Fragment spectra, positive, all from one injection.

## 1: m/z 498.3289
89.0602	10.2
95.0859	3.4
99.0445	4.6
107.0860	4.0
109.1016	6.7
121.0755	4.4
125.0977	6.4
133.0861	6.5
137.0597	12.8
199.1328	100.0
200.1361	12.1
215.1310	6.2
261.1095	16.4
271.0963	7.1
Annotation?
By mass alone: 133.0861 C6H13O3+, 109.1016 C8H13+, 89.0602 C4H9O2+. Retention time: 3.7 min.

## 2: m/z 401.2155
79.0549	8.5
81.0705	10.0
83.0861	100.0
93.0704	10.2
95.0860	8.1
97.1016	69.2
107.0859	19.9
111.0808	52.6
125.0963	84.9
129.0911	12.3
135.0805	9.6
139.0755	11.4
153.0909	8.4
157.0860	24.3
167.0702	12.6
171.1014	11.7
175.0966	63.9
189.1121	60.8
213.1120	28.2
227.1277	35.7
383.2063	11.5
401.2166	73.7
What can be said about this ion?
Ion formula probably C20H33O8+. Confidence 0.70. Retention time: 3.7 min.
Assigned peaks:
- 79.0549 C6H7+
- 81.0705 C6H9+
- 83.0861 C6H11+
- 93.0704 C7H9+
- 95.0860 C7H11+
- 97.1016 C7H13+
- 107.0859 C8H11+
- 111.0808 C7H11O+
- 125.0963 C8H13O+
- 129.0911 C7H13O2+
- 135.0805 C9H11O+
- 139.0755 C8H11O2+
- 153.0909 C9H13O2+
- 157.0860 C8H13O3+
- 167.0702 C9H11O3+
- 171.1014 C9H15O3+
- 175.0966 C8H15O4+
- 189.1121 C9H17O4+
- 213.1120 C11H17O4+
- 227.1277 C12H19O4+
- 383.2063 C20H31O7+ loss of H2O
- 401.2166 C20H33O8+ (precursor)

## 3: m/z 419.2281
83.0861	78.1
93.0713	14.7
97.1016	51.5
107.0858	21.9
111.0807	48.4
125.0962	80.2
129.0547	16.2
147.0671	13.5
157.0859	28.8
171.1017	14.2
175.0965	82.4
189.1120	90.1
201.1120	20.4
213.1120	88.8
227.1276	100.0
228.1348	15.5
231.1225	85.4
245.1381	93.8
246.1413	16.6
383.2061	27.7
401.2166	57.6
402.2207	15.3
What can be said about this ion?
Ion formula probably C20H35O9+. This ion alone may not settle the call. Confidence 0.85. Retention time: 3.8 min.
Assigned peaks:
- 83.0861 C6H11+
- 97.1016 C7H13+
- 107.0858 C8H11+
- 111.0807 C7H11O+
- 125.0962 C8H13O+
- 129.0547 C6H9O3+
- 157.0859 C8H13O3+
- 171.1017 C9H15O3+
- 175.0965 C8H15O4+
- 189.1120 C9H17O4+
- 201.1120 C10H17O4+
- 213.1120 C11H17O4+
- 227.1276 C12H19O4+
- 231.1225 C11H19O5+
- 245.1381 C12H21O5+
- 383.2061 C20H31O7+ loss of 2 H2O
- 401.2166 C20H33O8+ loss of H2O

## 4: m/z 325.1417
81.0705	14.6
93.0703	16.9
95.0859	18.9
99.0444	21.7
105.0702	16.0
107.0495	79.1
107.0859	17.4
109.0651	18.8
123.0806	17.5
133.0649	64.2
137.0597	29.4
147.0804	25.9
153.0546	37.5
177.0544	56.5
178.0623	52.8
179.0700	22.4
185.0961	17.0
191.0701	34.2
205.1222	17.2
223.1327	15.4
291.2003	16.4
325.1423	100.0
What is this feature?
Ion formula probably C20H21O4+. This scan alone may not settle the call. Confidence 0.61. Retention time: 3.7 min.
Assigned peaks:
- 81.0705 C6H9+
- 93.0703 C7H9+
- 95.0859 C7H11+
- 99.0444 C5H7O2+
- 105.0702 C8H9+
- 107.0495 C7H7O+
- 107.0859 C8H11+
- 109.0651 C7H9O+
- 123.0806 C8H11O+
- 133.0649 C9H9O+
- 137.0597 C8H9O2+
- 147.0804 C10H11O+
- 153.0546 C8H9O3+
- 177.0544 C10H9O3+
- 178.0623 C10H10O3+•
- 179.0700 C10H11O3+
- 185.0961 C13H13O+
- 191.0701 C11H11O3+
- 205.1222 C13H17O2+
- 325.1423 C20H21O4+ (precursor)

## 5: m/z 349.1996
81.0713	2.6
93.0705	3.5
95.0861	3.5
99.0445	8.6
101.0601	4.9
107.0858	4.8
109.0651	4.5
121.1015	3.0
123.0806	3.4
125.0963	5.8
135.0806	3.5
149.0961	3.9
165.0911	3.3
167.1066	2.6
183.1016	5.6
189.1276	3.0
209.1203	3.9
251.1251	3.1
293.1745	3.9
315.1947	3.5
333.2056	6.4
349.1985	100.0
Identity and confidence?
Tentative formulas, best first: C20H29O5+, score 0.15. By mass alone: 149.0961 C10H13O+, 135.0806 C9H11O+, 125.0963 C8H13O+, 123.0806 C8H11O+, 121.1015 C9H13+, 109.0651 C7H9O+, 107.0858 C8H11+, 101.0601 C5H9O2+, 99.0445 C5H7O2+, 95.0861 C7H11+, 93.0705 C7H9+. Retention time: 3.7 min.

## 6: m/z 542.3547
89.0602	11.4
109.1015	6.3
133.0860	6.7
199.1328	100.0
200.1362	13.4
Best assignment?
C25H52NO11+; most likely C25H48O11 as [M+NH4]+. No structure assigned. Confidence 0.73. Retention time: 3.7 min.
Assigned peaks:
- 89.0602 C4H9O2+
- 109.1015 C8H13+
- 133.0860 C6H13O3+
- 199.1328 C11H19O3+

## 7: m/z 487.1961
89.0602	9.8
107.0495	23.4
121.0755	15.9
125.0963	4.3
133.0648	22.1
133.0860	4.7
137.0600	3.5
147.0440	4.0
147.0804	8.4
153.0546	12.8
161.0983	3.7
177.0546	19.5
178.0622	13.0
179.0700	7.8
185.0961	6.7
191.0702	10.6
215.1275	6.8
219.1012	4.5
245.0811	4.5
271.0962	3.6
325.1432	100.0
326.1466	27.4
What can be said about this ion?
Ion formula probably C26H31O9+. This scan alone may not settle the call. Confidence 0.73. Retention time: 3.7 min.
Assigned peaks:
- 89.0602 C4H9O2+
- 107.0495 C7H7O+
- 125.0963 C8H13O+
- 133.0648 C9H9O+
- 133.0860 C6H13O3+
- 147.0440 C9H7O2+
- 147.0804 C10H11O+
- 153.0546 C8H9O3+
- 177.0546 C10H9O3+
- 178.0622 C10H10O3+•
- 179.0700 C10H11O3+
- 185.0961 C13H13O+
- 191.0702 C11H11O3+
- 215.1275 C11H19O4+
- 219.1012 C13H15O3+
- 245.0811 C14H13O4+
- 325.1432 C20H21O4+

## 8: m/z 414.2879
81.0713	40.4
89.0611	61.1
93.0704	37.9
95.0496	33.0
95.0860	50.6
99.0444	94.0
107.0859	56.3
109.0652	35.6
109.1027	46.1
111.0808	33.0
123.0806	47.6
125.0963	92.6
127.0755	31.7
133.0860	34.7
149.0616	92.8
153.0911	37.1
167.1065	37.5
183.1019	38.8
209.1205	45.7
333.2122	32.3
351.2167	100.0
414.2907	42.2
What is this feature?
By mass alone: 133.0860 C6H13O3+, 127.0755 C7H11O2+, 125.0963 C8H13O+, 123.0806 C8H11O+, 111.0808 C7H11O+, 109.0652 C7H9O+, 107.0859 C8H11+, 99.0444 C5H7O2+, 95.0860 C7H11+, 95.0496 C6H7O+, 93.0704 C7H9+. Often a marker: 133.0860 (polyethylene glycol unit); isomers are possible. Retention time: 3.7 min.

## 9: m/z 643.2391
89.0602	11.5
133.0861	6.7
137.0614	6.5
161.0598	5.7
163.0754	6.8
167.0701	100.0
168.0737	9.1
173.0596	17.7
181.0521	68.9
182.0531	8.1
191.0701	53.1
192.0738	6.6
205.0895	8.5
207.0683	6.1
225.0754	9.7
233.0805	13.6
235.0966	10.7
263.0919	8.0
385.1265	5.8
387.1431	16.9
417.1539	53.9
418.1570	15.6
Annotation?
C33H39O13+; most likely C33H38O13 as [M+H]+. No structure assigned. Class: Furanoid lignans. Confidence 0.89. Retention time: 3.7 min.
Assigned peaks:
- 89.0602 C4H9O2+
- 133.0861 C6H13O3+
- 161.0598 C10H9O2+
- 163.0754 C10H11O2+
- 167.0701 C9H11O3+
- 173.0596 C11H9O2+
- 191.0701 C11H11O3+
- 225.0754 C11H13O5+
- 233.0805 C13H13O4+
- 235.0966 C13H15O4+
- 263.0919 C14H15O5+
- 385.1265 C21H21O7+
- 387.1431 C21H23O7+
- 417.1539 C22H25O8+

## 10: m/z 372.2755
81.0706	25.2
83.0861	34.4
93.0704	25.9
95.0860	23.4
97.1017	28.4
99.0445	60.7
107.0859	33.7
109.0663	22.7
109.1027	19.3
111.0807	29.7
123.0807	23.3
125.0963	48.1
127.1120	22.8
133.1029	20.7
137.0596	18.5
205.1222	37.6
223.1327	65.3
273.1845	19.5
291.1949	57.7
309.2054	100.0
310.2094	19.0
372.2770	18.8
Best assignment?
C20H38NO5+; most likely C20H34O5 as [M+NH4]+. No structure assigned. This scan alone may not settle the call. Confidence 0.75. Retention time: 3.7 min.
Assigned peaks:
- 81.0706 C6H9+
- 83.0861 C6H11+
- 93.0704 C7H9+
- 95.0860 C7H11+
- 97.1017 C7H13+
- 99.0445 C5H7O2+
- 107.0859 C8H11+
- 111.0807 C7H11O+
- 123.0807 C8H11O+
- 125.0963 C8H13O+
- 127.1120 C8H15O+
- 137.0596 C8H9O2+
- 273.1845 C18H25O2+ loss of C2H13NO3
- 291.1949 C18H27O3+ loss of C2H11NO2
- 309.2054 C18H29O4+ loss of C2H9NO
- 372.2770 C20H38NO5+ (precursor)

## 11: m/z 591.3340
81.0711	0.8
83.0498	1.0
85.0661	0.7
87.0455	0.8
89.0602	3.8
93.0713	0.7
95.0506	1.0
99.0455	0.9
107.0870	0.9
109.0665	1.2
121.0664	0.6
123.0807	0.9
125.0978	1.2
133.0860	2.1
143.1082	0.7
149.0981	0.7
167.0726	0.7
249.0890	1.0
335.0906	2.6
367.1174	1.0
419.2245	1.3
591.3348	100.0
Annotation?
Ion formula probably C27H52NaO12+. This ion alone may not settle the call. Retention time: 3.7 min.

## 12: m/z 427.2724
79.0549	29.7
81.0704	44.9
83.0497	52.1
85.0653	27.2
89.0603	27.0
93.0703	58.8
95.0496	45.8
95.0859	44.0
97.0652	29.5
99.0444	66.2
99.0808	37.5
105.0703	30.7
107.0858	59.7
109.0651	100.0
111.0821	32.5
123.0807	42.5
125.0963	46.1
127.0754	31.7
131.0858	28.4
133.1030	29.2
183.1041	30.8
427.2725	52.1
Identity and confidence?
By mass alone: 131.0858 C10H11+, 127.0754 C7H11O2+, 125.0963 C8H13O+, 123.0807 C8H11O+, 109.0651 C7H9O+, 107.0858 C8H11+, 105.0703 C8H9+, 99.0808 C6H11O+, 99.0444 C5H7O2+, 97.0652 C6H9O+, 95.0859 C7H11+, 95.0496 C6H7O+, 93.0703 C7H9+, 89.0603 C4H9O2+, 85.0653 C5H9O+, 83.0497 C5H7O+, 81.0704 C6H9+, 79.0549 C6H7+. Often a marker: 89.0603 (polyethylene glycol unit); isomers are possible. Retention time: 3.7 min.

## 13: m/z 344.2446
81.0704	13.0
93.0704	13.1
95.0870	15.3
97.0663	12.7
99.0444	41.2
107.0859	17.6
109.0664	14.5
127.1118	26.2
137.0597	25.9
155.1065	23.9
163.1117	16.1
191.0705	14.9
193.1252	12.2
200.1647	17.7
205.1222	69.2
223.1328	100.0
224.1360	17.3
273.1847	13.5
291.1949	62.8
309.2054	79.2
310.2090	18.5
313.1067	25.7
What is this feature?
C18H34NO5+; most likely C18H30O5 as [M+NH4]+. No structure assigned. Confidence 0.90. Retention time: 3.7 min.
Assigned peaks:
- 81.0704 C6H9+
- 93.0704 C7H9+
- 99.0444 C5H7O2+
- 107.0859 C8H11+
- 127.1118 C8H15O+
- 137.0597 C8H9O2+
- 155.1065 C9H15O2+
- 163.1117 C11H15O+
- 200.1647 C11H22NO2+
- 273.1847 C18H25O2+ loss of H9NO3
- 291.1949 C18H27O3+ loss of 2 H2O + NH3
- 309.2054 C18H29O4+ loss of H2O + NH3

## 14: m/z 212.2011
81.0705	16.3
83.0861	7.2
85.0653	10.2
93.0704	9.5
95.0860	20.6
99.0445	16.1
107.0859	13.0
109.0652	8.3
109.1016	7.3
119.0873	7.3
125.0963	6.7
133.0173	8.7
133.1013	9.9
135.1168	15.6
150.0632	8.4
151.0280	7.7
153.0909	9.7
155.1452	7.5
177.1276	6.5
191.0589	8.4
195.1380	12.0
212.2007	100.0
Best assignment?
Composition C13H26NO+; not identified further. Retention time: 3.7 min.

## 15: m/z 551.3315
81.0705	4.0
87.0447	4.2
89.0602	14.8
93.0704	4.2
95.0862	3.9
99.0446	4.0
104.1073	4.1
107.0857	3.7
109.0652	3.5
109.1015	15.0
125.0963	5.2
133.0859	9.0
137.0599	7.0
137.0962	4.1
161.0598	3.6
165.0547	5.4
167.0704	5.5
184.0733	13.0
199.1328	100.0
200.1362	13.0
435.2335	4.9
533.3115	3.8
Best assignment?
Tentative formulas, best first: C29H47N2O8+, score 0.14. By mass alone: 133.0859 C6H13O3+, 125.0963 C8H13O+, 109.1015 C8H13+, 89.0602 C4H9O2+. Retention time: 3.7 min.

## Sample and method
Listed for the study as a whole: Homo sapiens, environmental samples
Acquired on: Orbitrap (Q-Exactive)
Preparation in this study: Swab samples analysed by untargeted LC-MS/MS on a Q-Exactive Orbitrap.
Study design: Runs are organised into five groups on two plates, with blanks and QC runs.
Material: swab
